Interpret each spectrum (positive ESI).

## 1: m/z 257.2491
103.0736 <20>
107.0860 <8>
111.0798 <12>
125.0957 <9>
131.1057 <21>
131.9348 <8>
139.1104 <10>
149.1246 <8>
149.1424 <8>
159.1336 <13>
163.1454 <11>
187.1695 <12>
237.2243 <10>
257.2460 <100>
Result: Best ion formula, uncertain: C16H33O2+. RT = 1.7 min

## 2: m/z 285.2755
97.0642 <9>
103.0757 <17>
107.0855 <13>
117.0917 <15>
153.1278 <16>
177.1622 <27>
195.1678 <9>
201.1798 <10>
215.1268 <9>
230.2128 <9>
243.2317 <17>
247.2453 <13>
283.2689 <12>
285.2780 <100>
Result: Best ion formula, uncertain: C18H37O2+. A better scan would help confirm this. RT = 1.3 min

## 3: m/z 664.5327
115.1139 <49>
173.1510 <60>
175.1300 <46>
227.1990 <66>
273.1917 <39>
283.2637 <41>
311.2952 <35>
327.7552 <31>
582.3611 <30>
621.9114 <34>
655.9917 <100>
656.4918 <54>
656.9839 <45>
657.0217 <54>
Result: Best ion formula, uncertain: C36H74NO9+. A better scan would help confirm this. RT = 9.3 min

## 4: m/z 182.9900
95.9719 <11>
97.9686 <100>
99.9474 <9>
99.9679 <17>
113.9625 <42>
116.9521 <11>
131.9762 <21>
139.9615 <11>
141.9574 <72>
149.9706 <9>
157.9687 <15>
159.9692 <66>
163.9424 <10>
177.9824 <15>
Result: Likely inorganic or metal-containing ion. (p = 0.80). RT = 10.0 min

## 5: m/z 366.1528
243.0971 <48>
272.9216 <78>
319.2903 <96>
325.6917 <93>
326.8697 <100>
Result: Best ion formula, uncertain: C16H25NNaO7+. Another ion of the same compound would help confirm this. RT = 1.6 min

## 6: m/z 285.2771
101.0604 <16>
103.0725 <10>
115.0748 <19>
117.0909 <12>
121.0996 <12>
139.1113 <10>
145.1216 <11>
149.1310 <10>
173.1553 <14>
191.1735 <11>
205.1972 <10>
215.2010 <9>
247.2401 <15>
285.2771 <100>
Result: Best ion formula, uncertain: C18H37O2+. RT = 1.5 min

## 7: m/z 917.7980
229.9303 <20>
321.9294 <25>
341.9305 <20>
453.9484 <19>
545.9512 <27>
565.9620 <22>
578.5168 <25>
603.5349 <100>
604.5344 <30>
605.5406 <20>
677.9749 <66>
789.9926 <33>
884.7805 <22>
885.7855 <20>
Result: Best ion formula, uncertain: C61H105O5+. Another ion of the same compound would help confirm this. Much of the strong signal is not assigned to this ion. RT = 8.8 min

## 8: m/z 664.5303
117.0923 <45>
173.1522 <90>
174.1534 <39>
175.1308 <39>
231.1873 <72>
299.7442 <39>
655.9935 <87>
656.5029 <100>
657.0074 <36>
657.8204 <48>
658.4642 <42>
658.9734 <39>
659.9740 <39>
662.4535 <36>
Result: Best ion formula, uncertain: C36H74NO9+. A better scan would help confirm this. RT = 9.3 min

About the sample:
Organism or sample type: Homo sapiens
Instrument: maXis
Material: skin swab
Dataset: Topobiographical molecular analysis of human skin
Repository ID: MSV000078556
